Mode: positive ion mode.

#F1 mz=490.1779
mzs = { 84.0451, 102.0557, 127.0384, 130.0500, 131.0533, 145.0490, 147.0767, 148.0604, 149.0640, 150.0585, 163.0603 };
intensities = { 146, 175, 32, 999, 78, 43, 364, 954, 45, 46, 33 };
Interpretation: Likely magnesium adduct ion: MgC17H30N4O11+. (p = 0.56). Retention time: 0.3 min.

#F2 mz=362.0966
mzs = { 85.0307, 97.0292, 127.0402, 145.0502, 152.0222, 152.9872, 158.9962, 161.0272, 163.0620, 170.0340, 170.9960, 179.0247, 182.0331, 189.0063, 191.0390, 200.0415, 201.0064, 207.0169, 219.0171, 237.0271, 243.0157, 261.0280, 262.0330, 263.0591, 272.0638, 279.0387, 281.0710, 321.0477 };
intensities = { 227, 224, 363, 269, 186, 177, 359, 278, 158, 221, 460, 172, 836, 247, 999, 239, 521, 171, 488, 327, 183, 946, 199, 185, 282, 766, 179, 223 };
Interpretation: Losses from the precursor: C6H12O6 to 182.0331. Fragments with one fitting formula: 97.0292 C5H5O2+. Retention time: 0.4 min.

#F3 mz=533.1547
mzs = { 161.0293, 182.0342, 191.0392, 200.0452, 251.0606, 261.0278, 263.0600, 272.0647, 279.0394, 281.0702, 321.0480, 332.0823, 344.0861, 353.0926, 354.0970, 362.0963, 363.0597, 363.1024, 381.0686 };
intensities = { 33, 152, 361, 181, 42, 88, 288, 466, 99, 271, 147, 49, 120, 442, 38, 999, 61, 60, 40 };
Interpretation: Losses from the precursor: C6H12O6 to 353.0926. Tentative formulas, best first: C20H29N4O11S+ (score 0.14, explains 100%). Retention time: 0.4 min.

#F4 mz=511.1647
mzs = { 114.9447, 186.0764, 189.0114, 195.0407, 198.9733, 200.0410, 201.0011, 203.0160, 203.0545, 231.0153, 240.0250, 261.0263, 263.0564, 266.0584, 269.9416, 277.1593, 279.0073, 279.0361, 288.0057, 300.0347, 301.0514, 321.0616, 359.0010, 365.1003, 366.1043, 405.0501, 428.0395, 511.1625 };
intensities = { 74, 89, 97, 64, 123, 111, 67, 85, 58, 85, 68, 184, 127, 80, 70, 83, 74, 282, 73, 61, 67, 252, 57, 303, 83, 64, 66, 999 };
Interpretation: Composition C18H32NaO15+; not identified further. This scan alone may not settle the call. Retention time: 0.8 min.

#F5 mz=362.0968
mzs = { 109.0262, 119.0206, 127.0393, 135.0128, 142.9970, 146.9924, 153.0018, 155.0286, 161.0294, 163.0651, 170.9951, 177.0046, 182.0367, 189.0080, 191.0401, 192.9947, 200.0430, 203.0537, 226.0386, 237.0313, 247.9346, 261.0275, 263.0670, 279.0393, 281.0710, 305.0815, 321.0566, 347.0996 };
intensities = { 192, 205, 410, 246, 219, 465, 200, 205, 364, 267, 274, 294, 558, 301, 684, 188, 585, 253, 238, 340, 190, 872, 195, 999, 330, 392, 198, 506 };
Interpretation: Losses from the precursor: C6H10O5 to 200.0430. Fragments with one fitting formula: 142.9970 C5H3O5+, 127.0393 C6H7O3+. Retention time: 0.9 min.

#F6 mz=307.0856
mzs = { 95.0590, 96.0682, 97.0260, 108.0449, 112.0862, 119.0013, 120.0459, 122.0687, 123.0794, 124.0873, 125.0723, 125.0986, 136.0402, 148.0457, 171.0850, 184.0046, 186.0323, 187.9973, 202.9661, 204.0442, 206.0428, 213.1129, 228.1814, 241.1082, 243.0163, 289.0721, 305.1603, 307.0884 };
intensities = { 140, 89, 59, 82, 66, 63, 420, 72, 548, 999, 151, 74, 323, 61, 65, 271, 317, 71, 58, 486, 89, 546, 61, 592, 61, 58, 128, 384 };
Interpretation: [M+H]+ of C13H14N4O3S; best candidate, uncertain: Cc1cc(C)nc(NS(=O)(=O)c2ccc(NC=O)cc2)n1. Class: Benzene and substituted derivatives. (p = 0.70). Retention time: 2.6 min.
Peak assignments: 108.0449 = C6H6NO+; 112.0862 = C5H10N3+; 123.0794 = C6H9N3+•; 124.0873 = C6H10N3+; 136.0402 = C7H6NO2+; 184.0046 = C5H4N4O2S+•; 186.0323 = C6H8N3O2S+; 204.0442 = C6H10N3O3S+; 213.1129 = C12H13N4+; 241.1082 = C13H13N4O+; 307.0884 = precursor
Possible structures for C13H14N4O3S [M+H]+ (probability): 0.70 Cc1cc(C)nc(NS(=O)(=O)c2ccc(NC=O)cc2)n1; 0.30 none of these

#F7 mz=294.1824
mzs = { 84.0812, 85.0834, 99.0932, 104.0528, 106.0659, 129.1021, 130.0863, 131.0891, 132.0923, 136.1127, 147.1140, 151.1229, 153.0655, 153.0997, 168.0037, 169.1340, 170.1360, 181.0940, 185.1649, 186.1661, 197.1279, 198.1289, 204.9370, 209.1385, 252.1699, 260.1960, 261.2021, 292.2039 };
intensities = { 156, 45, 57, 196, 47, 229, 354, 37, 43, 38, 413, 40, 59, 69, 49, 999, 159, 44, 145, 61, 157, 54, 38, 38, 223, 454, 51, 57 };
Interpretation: Fragments with one fitting formula: 169.1340 C9H17N2O+, 130.0863 C6H12NO2+, 84.0812 C5H10N+. Retention time: 2.7 min.

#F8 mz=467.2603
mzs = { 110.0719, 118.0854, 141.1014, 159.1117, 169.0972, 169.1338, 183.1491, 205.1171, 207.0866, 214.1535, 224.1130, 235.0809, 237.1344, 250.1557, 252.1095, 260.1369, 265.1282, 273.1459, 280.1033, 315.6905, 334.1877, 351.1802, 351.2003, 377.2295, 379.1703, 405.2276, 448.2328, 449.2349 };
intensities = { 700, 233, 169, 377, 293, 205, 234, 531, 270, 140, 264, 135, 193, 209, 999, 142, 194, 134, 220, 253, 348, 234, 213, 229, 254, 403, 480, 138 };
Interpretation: Tentative formulas, best first: C21H35N6O6+ (score 0.57, explains 90%). If right, neutral C21H34N6O6, [M+H]+. Under C21H35N6O6+: fragments: 379.1703 C16H23N6O5+, 377.2295 C18H29N6O3+, 351.2003 C12H27N6O6+, 334.1877 C16H24N5O3+, 280.1033 C11H14N5O4+, 265.1282 C12H17N4O3+, 252.1095 C10H14N5O3+, 250.1557 C13H20N3O2+, 183.1491 C10H19N2O+, 169.1338 C9H17N2O+, 169.0972 C8H13N2O2+, 141.1014 C7H13N2O+, 118.0854 C5H12NO2+, 110.0719 C5H8N3+. Retention time: 3.1 min.

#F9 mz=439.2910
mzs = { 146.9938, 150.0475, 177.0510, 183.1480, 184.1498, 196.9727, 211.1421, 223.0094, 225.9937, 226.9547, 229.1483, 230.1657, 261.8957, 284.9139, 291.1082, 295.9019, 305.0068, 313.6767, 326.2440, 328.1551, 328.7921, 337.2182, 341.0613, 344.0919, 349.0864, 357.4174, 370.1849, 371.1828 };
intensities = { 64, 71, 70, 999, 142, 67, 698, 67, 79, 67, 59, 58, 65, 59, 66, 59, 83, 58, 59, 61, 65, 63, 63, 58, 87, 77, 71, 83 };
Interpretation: Composition C22H39N4O5+; not identified further. This scan alone may not settle the call. Retention time: 3.4 min.

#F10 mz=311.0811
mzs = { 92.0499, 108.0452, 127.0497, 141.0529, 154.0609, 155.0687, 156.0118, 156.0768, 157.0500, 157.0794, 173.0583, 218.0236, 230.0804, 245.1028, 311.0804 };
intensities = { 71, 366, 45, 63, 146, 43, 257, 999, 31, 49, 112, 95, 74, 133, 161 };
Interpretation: [M+H]+ of C12H14N4O4S, probably Sulfadimethoxine, COc1cc(NS(=O)(=O)c2ccc(N)cc2)nc(OC)n1. Class: Benzene and substituted derivatives. (p = 0.79). Retention time: 3.9 min.
Peak assignments: 92.0499 = C6H6N+ (*c1ccc(N)cc1); 108.0452 = C6H6NO+; 127.0497 = C5H7N2O2+; 154.0609 = C6H8N3O2+ (*Nc1cc(OC)nc(OC)n1); 156.0118 = C6H6NO2S+ (*S(=O)(=O)c1ccc(N)cc1); 156.0768 = C6H10N3O2+ (*Nc1cc(OC)nc(OC)n1); 173.0583 = C9H7N3O+•; 218.0236 = C6H8N3O4S+ (*S(=O)(=O)Nc1cc(OC)nc(OC)n1); 245.1028 = C12H13N4O2+; 311.0804 = precursor
Possible structures for C12H14N4O4S [M+H]+ (probability): 0.79 Sulfadimethoxine, COc1cc(NS(=O)(=O)c2ccc(N)cc2)nc(OC)n1; 0.09 sulphamoprine, COc1cc(OC)nc(NS(=O)(=O)c2ccc(N)cc2)n1; 0.05 Sulfadoxine, COc1ncnc(NS(=O)(=O)c2ccc(N)cc2)c1OC; 0.07 none of these

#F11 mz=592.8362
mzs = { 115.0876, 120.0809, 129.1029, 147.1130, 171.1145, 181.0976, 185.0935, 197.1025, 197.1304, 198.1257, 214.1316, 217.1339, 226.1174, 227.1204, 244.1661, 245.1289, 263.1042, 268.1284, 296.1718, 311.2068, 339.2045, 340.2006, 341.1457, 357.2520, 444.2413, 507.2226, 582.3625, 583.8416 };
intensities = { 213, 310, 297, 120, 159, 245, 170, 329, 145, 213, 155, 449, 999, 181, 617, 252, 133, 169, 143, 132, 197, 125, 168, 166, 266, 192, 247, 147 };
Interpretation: Fragments with one fitting formula: 147.1130 C6H15N2O2+, 129.1029 C6H13N2O+, 120.0809 C8H10N+. Retention time: 4.0 min.

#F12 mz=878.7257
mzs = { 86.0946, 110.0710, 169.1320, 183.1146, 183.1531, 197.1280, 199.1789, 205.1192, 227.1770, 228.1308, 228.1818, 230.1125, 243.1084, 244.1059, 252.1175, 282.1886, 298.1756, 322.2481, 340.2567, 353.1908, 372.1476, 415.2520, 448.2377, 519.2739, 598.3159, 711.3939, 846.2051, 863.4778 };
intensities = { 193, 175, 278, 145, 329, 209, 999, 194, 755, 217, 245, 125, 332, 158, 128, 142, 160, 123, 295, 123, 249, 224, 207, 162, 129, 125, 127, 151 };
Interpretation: Ion formula probably C56H96NO6+. This scan alone may not settle the call. Much of the strong signal is not assigned to this ion. Retention time: 4.3 min.

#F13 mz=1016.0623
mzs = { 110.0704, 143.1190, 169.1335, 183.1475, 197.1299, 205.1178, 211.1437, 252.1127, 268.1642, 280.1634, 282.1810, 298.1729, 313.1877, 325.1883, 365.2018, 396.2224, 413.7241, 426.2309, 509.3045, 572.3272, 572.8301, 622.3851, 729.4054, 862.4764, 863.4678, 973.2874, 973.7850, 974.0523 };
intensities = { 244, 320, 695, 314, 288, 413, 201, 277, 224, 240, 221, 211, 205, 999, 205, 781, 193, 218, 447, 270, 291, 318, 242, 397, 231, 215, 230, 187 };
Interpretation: Losses from the precursor: C2H2O to 974.0523. Fragments with one fitting formula: 110.0704 C5H8N3+. Retention time: 4.6 min.

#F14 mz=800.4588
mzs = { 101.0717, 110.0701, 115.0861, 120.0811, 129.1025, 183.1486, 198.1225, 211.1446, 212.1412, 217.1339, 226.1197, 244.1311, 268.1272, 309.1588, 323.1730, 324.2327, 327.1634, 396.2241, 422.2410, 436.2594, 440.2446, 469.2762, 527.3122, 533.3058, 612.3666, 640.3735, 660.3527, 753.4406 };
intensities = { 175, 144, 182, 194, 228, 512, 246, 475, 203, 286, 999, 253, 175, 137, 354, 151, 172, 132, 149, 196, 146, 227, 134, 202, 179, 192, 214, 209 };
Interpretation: Fragments with one fitting formula: 129.1025 C6H13N2O+, 120.0811 C8H10N+, 115.0861 C5H11N2O+, 101.0717 C4H9N2O+. Retention time: 5.0 min.

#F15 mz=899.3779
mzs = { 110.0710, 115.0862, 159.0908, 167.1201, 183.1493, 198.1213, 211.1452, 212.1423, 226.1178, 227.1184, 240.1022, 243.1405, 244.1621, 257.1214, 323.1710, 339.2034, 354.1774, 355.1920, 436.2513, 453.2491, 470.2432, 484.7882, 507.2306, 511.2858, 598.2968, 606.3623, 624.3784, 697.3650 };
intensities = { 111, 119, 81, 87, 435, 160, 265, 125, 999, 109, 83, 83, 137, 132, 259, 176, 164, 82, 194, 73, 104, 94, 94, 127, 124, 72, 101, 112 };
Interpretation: Fragments with one fitting formula: 159.0908 C10H11N2+, 115.0862 C5H11N2O+, 110.0710 C5H8N3+. Retention time: 5.0 min.

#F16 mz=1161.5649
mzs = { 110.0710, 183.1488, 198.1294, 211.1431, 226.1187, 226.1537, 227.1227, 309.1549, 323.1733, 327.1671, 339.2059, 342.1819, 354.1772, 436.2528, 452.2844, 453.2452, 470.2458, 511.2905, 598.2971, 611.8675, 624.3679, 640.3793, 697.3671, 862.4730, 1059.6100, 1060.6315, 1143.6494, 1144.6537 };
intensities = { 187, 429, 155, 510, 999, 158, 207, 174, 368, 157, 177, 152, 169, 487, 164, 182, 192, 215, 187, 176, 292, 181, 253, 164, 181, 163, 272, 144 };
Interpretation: Fragments with one fitting formula: 110.0710 C5H8N3+. Retention time: 5.1 min.

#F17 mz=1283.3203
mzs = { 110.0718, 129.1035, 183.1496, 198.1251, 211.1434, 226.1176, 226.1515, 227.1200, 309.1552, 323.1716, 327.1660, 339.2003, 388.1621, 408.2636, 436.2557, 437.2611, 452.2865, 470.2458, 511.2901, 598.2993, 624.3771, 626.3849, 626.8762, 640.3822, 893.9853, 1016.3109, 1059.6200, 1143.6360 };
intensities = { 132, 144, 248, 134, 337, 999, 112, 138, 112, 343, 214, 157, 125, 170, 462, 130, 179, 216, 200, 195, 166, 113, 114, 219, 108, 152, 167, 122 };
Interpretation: Unassigned. Retention time: 5.1 min.

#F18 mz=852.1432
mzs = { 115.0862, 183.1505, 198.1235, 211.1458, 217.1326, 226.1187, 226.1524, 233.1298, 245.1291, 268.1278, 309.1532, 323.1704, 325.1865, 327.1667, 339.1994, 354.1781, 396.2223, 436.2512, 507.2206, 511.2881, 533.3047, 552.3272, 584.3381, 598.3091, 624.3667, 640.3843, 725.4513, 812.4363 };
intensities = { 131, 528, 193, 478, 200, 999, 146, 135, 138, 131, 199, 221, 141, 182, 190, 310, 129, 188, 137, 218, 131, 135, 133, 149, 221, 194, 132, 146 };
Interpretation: [M+H]+ of C25H40N7O18P3S; best candidate, uncertain: Acetoacetyl-CoA, CC(=O)CC(=O)SCCNC(=O)CCNC(=O)C(O)C(C)(C)COP(=O)(O)OP(=O)(O)OCC1OC(n2cnc3c(N)ncnc32)C(O)C1OP(=O)(O)O. (p = 0.58). Retention time: 5.1 min.
Peak assignments: 115.0862 = C5H11N2O+; 211.1458 = C9H24O3P+; 226.1524 = C9H18N6O+•
Possible structures for C25H40N7O18P3S [M+H]+ (probability): 0.58 Acetoacetyl-CoA, CC(=O)CC(=O)SCCNC(=O)CCNC(=O)C(O)C(C)(C)COP(=O)(O)OP(=O)(O)OCC1OC(n2cnc3c(N)ncnc32)C(O)C1OP(=O)(O)O; 0.42 none of these

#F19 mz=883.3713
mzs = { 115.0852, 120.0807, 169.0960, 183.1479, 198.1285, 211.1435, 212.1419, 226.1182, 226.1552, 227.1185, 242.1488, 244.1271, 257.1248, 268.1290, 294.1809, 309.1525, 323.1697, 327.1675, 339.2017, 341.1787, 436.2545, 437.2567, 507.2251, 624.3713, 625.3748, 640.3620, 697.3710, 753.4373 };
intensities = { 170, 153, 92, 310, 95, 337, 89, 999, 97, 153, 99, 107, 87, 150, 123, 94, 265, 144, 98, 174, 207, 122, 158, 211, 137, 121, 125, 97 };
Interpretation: Fragments with one fitting formula: 120.0807 C8H10N+. Retention time: 5.1 min.

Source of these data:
Organism: Homo sapiens
Acquired on: maXis
This injection: clinical group: healthy; extract: methanol-water (4:1); method: positive ESI, C18 RP-UPLC, maXis Impact, 5 uL injection; material: breast milk
